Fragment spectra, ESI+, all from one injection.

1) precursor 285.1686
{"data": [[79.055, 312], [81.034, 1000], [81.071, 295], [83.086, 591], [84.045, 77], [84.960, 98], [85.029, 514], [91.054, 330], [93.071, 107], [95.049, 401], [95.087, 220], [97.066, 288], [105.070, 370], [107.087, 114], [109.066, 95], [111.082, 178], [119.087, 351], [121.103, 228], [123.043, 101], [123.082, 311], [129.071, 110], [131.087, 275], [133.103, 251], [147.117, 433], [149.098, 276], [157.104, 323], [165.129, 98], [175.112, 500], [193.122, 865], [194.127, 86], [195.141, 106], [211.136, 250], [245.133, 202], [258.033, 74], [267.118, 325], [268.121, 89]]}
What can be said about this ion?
Low-mass fragments fit 147.117 C11H15+, 109.066 C7H9O+, 105.070 C8H9+, 95.049 C6H7O+, 93.071 C7H9+, 91.054 C7H7+, 85.029 C4H5O2+, 84.045 C4H6NO+, 83.086 C6H11+, 81.034 C5H5O+. Often a marker: 91.054 (benzyl or tropylium); isomers are possible. Tentative formulas, best first: C15H25O5+ (52% of fragment height). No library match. Eluted at 2.4 min.

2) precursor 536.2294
{"data": [[76.022, 99, "C2H6NS+"], [81.034, 93, "C5H5O+"], [83.087, 59], [85.029, 44, "C4H5O2+"], [95.050, 43], [137.060, 1000, "C8H9O2+"], [144.013, 25], [149.060, 84, "C9H9O2+"], [161.060, 226, "C10H9O2+"], [162.022, 163, "C5H8NO3S+"], [162.070, 50, "C5H12N3OS+"], [175.075, 321, "C11H11O2+"], [175.114, 41], [179.049, 318], [187.075, 87, "C12H11O2+"], [193.089, 58, "C8H17O3S+"], [193.122, 220, "C12H17O2+"], [211.133, 523, "C12H19O3+"], [212.140, 60, "C10H18N3O2+"], [233.059, 78], [251.107, 145], [279.102, 151], [287.060, 64], [288.062, 58, "C13H10N3O5+"], [291.106, 75, "C16H19O3S+"], [303.055, 53, "C12H15O7S+"], [308.090, 198, "C10H18N3O6S+"], [311.127, 330], [323.128, 142], [329.144, 43], [341.139, 105], [392.091, 45], [447.355, 44], [482.121, 33], [517.234, 52], [518.239, 49]]}
Identity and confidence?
Tentative composition C22H38N3O10S+. A better scan would help confirm this. Confidence 0.63. Eluted at 2.5 min.

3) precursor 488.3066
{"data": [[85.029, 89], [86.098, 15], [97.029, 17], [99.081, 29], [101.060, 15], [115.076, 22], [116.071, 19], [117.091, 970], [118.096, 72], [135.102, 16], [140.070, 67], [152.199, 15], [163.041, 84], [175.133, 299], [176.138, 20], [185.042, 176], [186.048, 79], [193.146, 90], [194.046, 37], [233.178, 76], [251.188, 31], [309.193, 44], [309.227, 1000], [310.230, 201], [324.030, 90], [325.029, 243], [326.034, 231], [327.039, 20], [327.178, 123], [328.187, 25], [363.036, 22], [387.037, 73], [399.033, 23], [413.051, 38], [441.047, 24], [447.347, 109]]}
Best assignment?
Low-mass fragments fit 117.091 C6H13O2+, 85.029 C4H5O2+. No confident formula. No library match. Eluted at 2.6 min.

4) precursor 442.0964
{"data": [[81.071, 43], [85.029, 172, "C4H5O2+"], [86.097, 67, "C5H12N+"], [97.029, 58, "C5H5O2+"], [107.086, 33, "C8H11+"], [111.007, 172], [123.045, 34, "C7H7O2+"], [140.068, 500, "C5H11NNaO2+"], [145.051, 41], [161.099, 149], [176.032, 260, "C7H7NNaO3+"], [185.042, 562, "C6H10NaO5+"], [192.027, 321, "C7H7NNaO4+"], [201.039, 57, "C8H9O6+"], [232.929, 43], [280.047, 60], [287.041, 43, "C11H11O9+"], [345.164, 38], [354.086, 173], [415.230, 34], [442.096, 1000, "C16H21NNaO12+ (precursor)"]]}
Identity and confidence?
Tentative composition C16H21NNaO12+. Confidence 0.59. Eluted at 2.7 min.

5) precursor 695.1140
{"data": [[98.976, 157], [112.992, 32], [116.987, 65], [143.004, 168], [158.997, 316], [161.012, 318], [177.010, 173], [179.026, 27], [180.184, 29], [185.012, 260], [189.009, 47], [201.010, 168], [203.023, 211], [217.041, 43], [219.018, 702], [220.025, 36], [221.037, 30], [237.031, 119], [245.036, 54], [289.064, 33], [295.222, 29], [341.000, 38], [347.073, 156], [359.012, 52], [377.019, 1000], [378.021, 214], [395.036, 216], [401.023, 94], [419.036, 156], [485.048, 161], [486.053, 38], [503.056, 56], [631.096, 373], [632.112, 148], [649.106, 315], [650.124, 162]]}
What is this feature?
Mass differences fit CH2O2 to 649.106, CH2O2 + H2O to 631.096. Tentative formulas, best first: C26H33O18P2+ (96% of fragment height). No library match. Eluted at 2.6 min.

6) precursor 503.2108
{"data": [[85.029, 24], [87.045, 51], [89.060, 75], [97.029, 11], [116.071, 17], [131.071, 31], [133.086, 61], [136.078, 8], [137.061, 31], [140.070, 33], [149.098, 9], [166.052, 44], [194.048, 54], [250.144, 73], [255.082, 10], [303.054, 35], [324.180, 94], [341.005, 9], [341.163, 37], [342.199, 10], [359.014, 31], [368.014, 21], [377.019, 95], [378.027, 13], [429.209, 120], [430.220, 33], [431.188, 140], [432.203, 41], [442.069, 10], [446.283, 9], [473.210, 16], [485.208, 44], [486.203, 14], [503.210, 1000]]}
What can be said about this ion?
Mass differences fit C2H2O3 to 429.209. Low-mass fragments fit 133.086 C6H13O3+, 116.071 C5H10NO2+, 97.029 C5H5O2+, 89.060 C4H9O2+, 87.045 C4H7O2+, 85.029 C4H5O2+. Often a marker: 133.086 (polyethylene glycol unit), 89.060 (polyethylene glycol unit); isomers are possible. No confident formula. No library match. Eluted at 2.6 min.

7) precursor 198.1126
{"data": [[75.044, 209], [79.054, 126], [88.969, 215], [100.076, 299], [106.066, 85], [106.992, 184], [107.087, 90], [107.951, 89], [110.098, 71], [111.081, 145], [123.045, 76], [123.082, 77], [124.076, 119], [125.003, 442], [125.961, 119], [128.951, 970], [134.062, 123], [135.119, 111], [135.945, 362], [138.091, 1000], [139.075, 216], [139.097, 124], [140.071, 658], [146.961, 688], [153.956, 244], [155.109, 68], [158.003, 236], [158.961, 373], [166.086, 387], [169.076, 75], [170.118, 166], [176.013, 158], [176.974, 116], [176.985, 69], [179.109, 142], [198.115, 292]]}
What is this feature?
The ion is C10H16NO3+. Possibly formed in the source. Some main peaks are unassigned, so the spectrum may be mixed. Eluted at 2.7 min.

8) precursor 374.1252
{"data": [[85.029, 48, "C4H5O2+"], [86.097, 12], [88.113, 18], [95.050, 38], [95.061, 11], [102.055, 10], [110.061, 44], [116.072, 52], [117.035, 33], [120.082, 38], [122.061, 11], [123.046, 39], [127.041, 17], [130.051, 51], [140.072, 11], [145.029, 291, "C9H5O2+"], [146.034, 40], [147.046, 20], [163.040, 28], [166.050, 419, "C8H8NO3+"], [166.088, 11], [167.056, 49], [169.137, 11], [177.055, 1000, "C10H9O3+"], [178.058, 137], [194.045, 384, "C9H8NO4+"], [195.051, 52], [200.095, 43], [211.134, 14], [212.058, 46], [217.136, 11], [229.157, 17], [303.053, 12], [330.187, 38], [344.158, 11], [356.211, 25]]}
Best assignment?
Tentative composition C19H20NO7+. Confidence 0.65. Eluted at 2.6 min.
Structure candidates for C19H19NO7 [M+H]+, most likely first: COc1cc(C=CC(=O)NC(Cc2ccc(O)c(O)c2)C(=O)O)ccc1O 44% | other 56%

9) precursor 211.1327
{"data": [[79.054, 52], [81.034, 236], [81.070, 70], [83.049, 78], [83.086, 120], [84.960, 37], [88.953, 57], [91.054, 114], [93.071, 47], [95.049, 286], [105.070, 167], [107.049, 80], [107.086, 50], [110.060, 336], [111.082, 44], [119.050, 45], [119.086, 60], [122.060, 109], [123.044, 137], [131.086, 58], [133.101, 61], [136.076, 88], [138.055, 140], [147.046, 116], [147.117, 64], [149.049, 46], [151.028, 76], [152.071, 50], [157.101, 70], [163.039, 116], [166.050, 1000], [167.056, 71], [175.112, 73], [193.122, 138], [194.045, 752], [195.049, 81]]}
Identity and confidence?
The ion is C12H19O3+. Some main peaks are unassigned, so the spectrum may be mixed. Eluted at 2.5 min.

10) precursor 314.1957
{"data": [[97.029, 8], [98.061, 12, "C5H8NO+"], [98.977, 5], [107.086, 5], [135.118, 10], [163.114, 14], [181.124, 5], [193.125, 6], [227.131, 14], [232.932, 19], [236.168, 6], [250.943, 14], [252.199, 6], [254.175, 279, "C14H24NO3+ loss of C2H4O2"], [255.179, 50], [261.033, 20], [270.043, 6], [270.211, 15], [278.179, 19], [296.094, 5], [296.185, 88, "C16H26NO4+ loss of H2O"], [297.193, 15], [298.206, 16], [303.050, 26], [314.196, 1000, "C16H28NO5+ (precursor)"]]}
Annotation?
Tentative composition C16H28NO5+. A better scan would help confirm this. Confidence 0.80. Eluted at 2.6 min.

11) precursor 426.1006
{"data": [[79.987, 15], [85.029, 61, "C4H5O2+"], [88.041, 17], [97.029, 34], [111.006, 29], [113.022, 17], [127.040, 24], [140.070, 61], [161.022, 22], [169.048, 14], [176.032, 1000, "C7H7NNaO3+"], [177.038, 74], [184.075, 18], [185.042, 297, "C6H10NaO5+"], [238.043, 17], [265.145, 21], [303.054, 17], [338.085, 187, "C13H17NNaO8+ loss of C3H4O3"], [339.093, 45, "C12H19O11+ loss of C4H2NNa"], [355.298, 15], [377.021, 18], [409.155, 56], [426.101, 620, "C16H21NNaO11+ (precursor)"]]}
Annotation?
Ion C16H21NNaO11+, likely [M+Na]+ of C16H21NO11; structure open. Confidence 0.81. Eluted at 2.6 min.

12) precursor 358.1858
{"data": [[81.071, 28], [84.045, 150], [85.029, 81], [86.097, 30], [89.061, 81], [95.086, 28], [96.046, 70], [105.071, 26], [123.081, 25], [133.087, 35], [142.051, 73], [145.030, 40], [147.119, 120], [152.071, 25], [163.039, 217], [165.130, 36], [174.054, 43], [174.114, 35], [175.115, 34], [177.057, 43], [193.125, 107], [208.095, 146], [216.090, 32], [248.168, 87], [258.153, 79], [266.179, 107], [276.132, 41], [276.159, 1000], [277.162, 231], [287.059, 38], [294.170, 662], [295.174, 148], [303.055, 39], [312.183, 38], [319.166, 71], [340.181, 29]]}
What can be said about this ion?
Mass differences fit CH2O2 + H2O to 294.170. Low-mass fragments fit 84.045 C4H6NO+. Often a marker: 84.045 (glutamate or glutamine fragment); isomers are possible. No confident formula. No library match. Eluted at 2.6 min.

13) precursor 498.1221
{"data": [[85.030, 29], [95.050, 12], [97.028, 11], [107.087, 10], [109.102, 15], [111.045, 14], [113.022, 24], [121.102, 11], [127.039, 12], [129.055, 56, "C6H9O3+"], [135.118, 42], [145.102, 19], [163.039, 75, "C9H7O3+"], [163.114, 36], [169.048, 11], [181.125, 40], [185.044, 14], [188.035, 29], [191.109, 41], [209.117, 52, "C12H17O3+"], [227.131, 32], [248.018, 36], [248.053, 1000, "C10H11NNaO5+"], [249.056, 138], [250.060, 10], [265.147, 12], [283.154, 406, "C15H23O5+"], [284.157, 82], [301.164, 124], [302.172, 28], [318.057, 62, "C13H13NNaO7+"], [336.069, 190, "C13H15NNaO8+"], [337.075, 15], [352.127, 13], [410.105, 61, "C16H21NNaO10+ loss of C3H4O3"], [498.121, 953, "C19H25NNaO13+ (precursor)"]]}
Best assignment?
Tentative composition C19H25NNaO13+. Confidence 0.51. Eluted at 2.6 min.

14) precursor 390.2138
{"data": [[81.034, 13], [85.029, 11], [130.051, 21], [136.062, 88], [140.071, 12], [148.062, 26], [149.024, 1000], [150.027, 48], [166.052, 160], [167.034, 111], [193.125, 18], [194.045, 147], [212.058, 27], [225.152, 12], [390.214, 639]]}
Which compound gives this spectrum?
Low-mass fragments fit 136.062 C5H6N5+. Tentative formulas, best first: C19H28N5O4+ (84% of fragment height). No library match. Eluted at 2.7 min.

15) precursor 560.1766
{"data": [[81.034, 73, "C5H5O+"], [82.066, 49, "C5H8N+"], [103.076, 59, "C5H11O2+"], [109.030, 252], [110.061, 84, "C6H8NO+"], [112.076, 82, "C6H10NO+"], [127.040, 238], [128.044, 53], [128.071, 457, "C6H10NO2+"], [129.075, 45], [130.088, 676], [140.068, 307], [146.960, 48], [187.061, 60], [194.047, 80], [238.111, 96], [256.118, 403, "C12H18NO5+"], [266.033, 41], [274.128, 1000, "C12H20NO6+"], [275.136, 168], [287.055, 982, "C15H11O6+"], [288.062, 95], [307.062, 58, "C18H11O5+"], [348.128, 46, "C14H22NO9+"], [360.194, 60, "C24H26NO2+"], [361.201, 182], [377.027, 59], [432.003, 48], [465.250, 57], [498.182, 58], [508.400, 46], [538.560, 44], [560.177, 630, "C27H30NO12+ (precursor)"]]}
Best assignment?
Ion C27H30NO12+, likely [M+H]+ of C27H29NO12; structure open. Confidence 0.79. Eluted at 2.7 min.

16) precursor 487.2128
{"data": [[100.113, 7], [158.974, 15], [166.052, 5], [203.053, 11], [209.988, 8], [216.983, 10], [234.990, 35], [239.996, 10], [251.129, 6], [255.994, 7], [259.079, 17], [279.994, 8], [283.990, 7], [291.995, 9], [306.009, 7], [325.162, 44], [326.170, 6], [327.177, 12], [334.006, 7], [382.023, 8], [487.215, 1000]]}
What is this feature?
Ion C21H36NaO11+, likely [M+Na]+ of C21H36O11; structure open. Eluted at 2.4 min.

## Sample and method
Species: Zea mays
Acquired on: Q-Exactive
Preparation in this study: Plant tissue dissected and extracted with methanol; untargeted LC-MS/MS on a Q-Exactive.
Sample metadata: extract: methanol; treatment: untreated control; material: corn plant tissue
Data set: Corn-Bacillus Interaction V
Accession: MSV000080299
